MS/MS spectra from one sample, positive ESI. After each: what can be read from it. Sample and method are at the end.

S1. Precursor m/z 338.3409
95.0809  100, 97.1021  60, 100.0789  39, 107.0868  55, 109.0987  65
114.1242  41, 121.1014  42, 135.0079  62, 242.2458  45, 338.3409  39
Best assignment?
C22H44NO+; most likely C22H43NO as [M+H]+. No structure assigned. Much of the strong signal is not assigned to this ion. Retention time: 8.7 min.

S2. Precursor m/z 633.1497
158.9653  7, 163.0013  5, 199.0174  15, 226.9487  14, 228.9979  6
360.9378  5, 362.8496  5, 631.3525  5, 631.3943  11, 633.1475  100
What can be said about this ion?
Reads as siloxane background ion. A better scan would help confirm this. Retention time: 8.1 min.

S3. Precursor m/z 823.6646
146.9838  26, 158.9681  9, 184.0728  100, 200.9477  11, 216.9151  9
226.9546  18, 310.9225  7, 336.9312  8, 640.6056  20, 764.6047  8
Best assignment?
A weak lead: SM 43:4;O2, C48H91N2O6P, [M+H]+. Retention time: 8.5 min.
Peak assignments: 146.9838: C4H4O4P+; 184.0728: C5H15NO4P+

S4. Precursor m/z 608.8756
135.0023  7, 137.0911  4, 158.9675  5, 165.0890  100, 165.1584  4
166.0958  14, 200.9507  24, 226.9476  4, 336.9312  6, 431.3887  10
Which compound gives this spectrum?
Reads as inorganic or metal-containing ion. A better scan would help confirm this. Retention time: 8.1 min.

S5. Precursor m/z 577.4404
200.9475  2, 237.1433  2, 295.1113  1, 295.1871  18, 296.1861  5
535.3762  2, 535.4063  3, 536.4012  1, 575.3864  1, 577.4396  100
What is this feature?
Tentative composition C35H61O6+. A better scan would help confirm this. Retention time: 9.1 min.
Peak assignments: 295.1871: C17H27O4+; 577.4396: C35H61O6+ (precursor)

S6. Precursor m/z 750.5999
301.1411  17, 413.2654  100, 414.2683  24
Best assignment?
Tentative composition C41H82NO10+. What was isolated is the M+2 isotope of that ion. Retention time: 8.3 min.

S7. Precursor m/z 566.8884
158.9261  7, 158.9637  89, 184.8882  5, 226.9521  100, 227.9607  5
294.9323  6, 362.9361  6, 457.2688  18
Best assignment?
Reads as inorganic or metal-containing ion. Retention time: 9.4 min.

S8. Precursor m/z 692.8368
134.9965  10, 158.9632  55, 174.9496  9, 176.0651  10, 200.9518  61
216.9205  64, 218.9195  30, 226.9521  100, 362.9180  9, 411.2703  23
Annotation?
Reads as inorganic or metal-containing ion. Retention time: 9.4 min.

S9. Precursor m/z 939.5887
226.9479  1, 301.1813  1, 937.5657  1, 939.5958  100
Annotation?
Tentative composition C51H88O13P+. A better scan would help confirm this. Retention time: 8.6 min.

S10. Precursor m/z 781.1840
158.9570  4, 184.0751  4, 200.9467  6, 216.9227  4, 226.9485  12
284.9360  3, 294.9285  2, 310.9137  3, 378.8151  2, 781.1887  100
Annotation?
Reads as siloxane background ion. A better scan would help confirm this. Retention time: 8.9 min.

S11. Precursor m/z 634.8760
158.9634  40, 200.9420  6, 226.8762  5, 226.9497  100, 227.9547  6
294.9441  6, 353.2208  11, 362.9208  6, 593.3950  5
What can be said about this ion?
Reads as inorganic or metal-containing ion. Retention time: 9.2 min.

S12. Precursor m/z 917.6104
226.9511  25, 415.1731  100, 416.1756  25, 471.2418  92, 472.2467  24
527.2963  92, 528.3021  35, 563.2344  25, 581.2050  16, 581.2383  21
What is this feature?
Tentative composition C56H85O10+. Retention time: 8.6 min.
Peak assignments: 415.1731: C23H27O7+; 527.2963: C31H43O7+; 581.2383: C32H37O10+
Candidates for C56H84O10 [M+H]+, with the chance of each: CC(C)(C)c1cc(CCC(=O)OCC(CO)(COC(=O)CCc2cc(C(C)(C)C)c(O)c(C(C)(C)C)c2)COC(=O)CCc2cc(C(C)(C)C)c(O)c(C(C)(C)C)c2)cc(C(C)(C)C)c1O 0.41; other 0.59

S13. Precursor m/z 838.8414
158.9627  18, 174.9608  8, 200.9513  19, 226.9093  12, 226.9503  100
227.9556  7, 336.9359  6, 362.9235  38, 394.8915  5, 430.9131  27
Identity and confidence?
Likely salt cluster ion: C12H8O20F6Na11+. A better scan would help confirm this. Retention time: 9.3 min.

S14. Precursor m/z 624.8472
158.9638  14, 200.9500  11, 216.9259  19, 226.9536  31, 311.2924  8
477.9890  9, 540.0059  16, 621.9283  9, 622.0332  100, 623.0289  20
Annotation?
Reads as inorganic or metal-containing ion. A better scan would help confirm this. Retention time: 9.4 min.

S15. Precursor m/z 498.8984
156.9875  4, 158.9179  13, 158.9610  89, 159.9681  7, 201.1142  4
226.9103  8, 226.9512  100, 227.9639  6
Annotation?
Reads as inorganic or metal-containing ion. A better scan would help confirm this. Retention time: 9.4 min.

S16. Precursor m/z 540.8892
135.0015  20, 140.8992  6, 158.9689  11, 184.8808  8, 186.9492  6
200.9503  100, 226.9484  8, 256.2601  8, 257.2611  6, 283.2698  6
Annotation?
Reads as inorganic or metal-containing ion. Retention time: 9.0 min.

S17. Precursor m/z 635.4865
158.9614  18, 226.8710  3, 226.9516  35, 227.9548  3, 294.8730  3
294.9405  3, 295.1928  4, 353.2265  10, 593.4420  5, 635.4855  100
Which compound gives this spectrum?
Tentative composition C36H68NaO7+. A better scan would help confirm this. Retention time: 9.3 min.

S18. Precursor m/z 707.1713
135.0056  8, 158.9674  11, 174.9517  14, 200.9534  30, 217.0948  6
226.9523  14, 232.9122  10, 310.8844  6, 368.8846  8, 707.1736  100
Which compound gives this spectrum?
Reads as siloxane background ion. A better scan would help confirm this. Retention time: 8.6 min.

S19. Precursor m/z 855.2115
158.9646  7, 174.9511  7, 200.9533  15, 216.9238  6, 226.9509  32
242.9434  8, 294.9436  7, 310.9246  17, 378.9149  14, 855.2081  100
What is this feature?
Tentative composition C42H40NaO18+. A better scan would help confirm this. Retention time: 9.3 min.

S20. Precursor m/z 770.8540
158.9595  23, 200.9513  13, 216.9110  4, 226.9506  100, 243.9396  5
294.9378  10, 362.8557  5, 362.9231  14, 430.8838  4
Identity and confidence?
Likely salt cluster ion: C11H7O18F6Na10+. Retention time: 9.3 min.

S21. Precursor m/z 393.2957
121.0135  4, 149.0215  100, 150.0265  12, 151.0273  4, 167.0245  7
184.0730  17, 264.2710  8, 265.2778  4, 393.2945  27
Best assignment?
C22H42NaO4+; most likely C22H42O4 as [M+Na]+. No structure assigned. Class: Fatty Acyls. A better scan would help confirm this. Retention time: 8.2 min.
Candidates for C22H42O4 [M+Na]+, with the chance of each: Dioctyl adipate, CCCCCCCCOC(=O)CCCCC(=O)OCCCCCCCC 0.29; Di(2-ethylhexyl) adipate, CCCCC(CC)COC(=O)CCCCC(=O)OCC(CC)CCCC 0.08; other 0.63

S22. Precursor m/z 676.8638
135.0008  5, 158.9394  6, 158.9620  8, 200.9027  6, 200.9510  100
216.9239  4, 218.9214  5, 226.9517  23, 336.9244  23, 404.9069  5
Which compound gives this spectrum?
Reads as inorganic or metal-containing ion. Retention time: 9.2 min.

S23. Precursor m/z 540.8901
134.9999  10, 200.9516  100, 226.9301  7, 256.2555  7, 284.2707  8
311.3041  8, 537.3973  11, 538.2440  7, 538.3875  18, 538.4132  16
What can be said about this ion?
Reads as inorganic or metal-containing ion. A better scan would help confirm this. Retention time: 8.5 min.

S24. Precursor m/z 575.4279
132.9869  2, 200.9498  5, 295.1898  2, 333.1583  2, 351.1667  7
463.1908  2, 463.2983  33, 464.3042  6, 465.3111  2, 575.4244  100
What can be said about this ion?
C33H60NaO6+; most likely C33H60O6 as [M+Na]+. No structure assigned. A better scan would help confirm this. Retention time: 9.3 min.
Peak assignments: 463.2983: C25H44NaO6+; 575.4244: C33H60NaO6+ (precursor)
Candidates for C33H60O6 [M+Na]+, with the chance of each: tris(2-ethylhexyl) cyclohexane-1,2,4-tricarboxylate, CCCCC(CC)COC(=O)C1CCC(C(=O)OCC(CC)CCCC)C(C(=O)OCC(CC)CCCC)C1 0.22; tris(2-ethylhexyl) cyclohexane-1,3,5-tricarboxylate, CCCCC(CC)COC(=O)C1CC(C(=O)OCC(CC)CCCC)CC(C(=O)OCC(CC)CCCC)C1 0.07; tris(2-ethylhexyl) cyclohexane-1,2,3-tricarboxylate, CCCCC(CC)COC(=O)C1CCCC(C(=O)OCC(CC)CCCC)C1C(=O)OCC(CC)CCCC 0.03; other 0.68

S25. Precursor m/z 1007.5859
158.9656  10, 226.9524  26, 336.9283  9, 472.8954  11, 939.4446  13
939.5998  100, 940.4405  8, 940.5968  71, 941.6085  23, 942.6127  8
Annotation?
Tentative composition C52H89NaO15P+. This ion alone may not settle the call. Retention time: 8.6 min.

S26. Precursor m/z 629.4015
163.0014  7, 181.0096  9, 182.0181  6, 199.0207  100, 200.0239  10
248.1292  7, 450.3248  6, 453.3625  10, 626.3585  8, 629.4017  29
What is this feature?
C35H58NaO8+; most likely C35H58O8 as [M+Na]+. No structure assigned. Retention time: 8.1 min.
Peak assignments: 181.0096: C6H6NaO5+; 199.0207: C6H8NaO6+; 629.4017: C35H58NaO8+ (precursor)
Candidates for C35H58O8 [M+Na]+, with the chance of each: Cc1c(C)c2c(c(C)c1OC1OC(C(=O)O)C(O)C(O)C1O)CCC(C)(CCCC(C)CCCC(C)CCCC(C)C)O2 (in silico) 0.14; other 0.86

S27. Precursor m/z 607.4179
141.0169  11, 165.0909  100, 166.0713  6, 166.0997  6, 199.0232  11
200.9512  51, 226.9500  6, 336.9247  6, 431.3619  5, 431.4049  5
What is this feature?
C35H59O8+; most likely C35H58O8 as [M+H]+. No structure assigned. Class: Prenol lipids. A better scan would help confirm this. Retention time: 8.1 min.
Peak assignments: 141.0169: C6H5O4+; 165.0909: C10H13O2+; 199.0232: C8H7O6+
Candidates for C35H58O8 [M+H]+, with the chance of each: Cc1c(C)c2c(c(C)c1OC1OC(C(=O)O)C(O)C(O)C1O)CCC(C)(CCCC(C)CCCC(C)CCCC(C)C)O2 (in silico) 0.14; other 0.86

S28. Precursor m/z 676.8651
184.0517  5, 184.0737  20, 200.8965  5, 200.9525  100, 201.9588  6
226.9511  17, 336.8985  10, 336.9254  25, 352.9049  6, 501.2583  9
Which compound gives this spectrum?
Reads as inorganic or metal-containing ion. Retention time: 8.6 min.

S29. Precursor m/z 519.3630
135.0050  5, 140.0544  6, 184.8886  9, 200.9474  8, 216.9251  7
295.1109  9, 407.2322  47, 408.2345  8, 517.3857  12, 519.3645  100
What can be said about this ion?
Tentative composition C29H52NaO6+. A better scan would help confirm this. Retention time: 8.7 min.

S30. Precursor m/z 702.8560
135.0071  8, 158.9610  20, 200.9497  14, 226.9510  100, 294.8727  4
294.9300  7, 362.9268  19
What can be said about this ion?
Likely salt cluster ion: C7H14O21P2Na9+. Retention time: 9.0 min.

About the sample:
Source given for the study: animalia
Mass spectrometer: maXis
Preparation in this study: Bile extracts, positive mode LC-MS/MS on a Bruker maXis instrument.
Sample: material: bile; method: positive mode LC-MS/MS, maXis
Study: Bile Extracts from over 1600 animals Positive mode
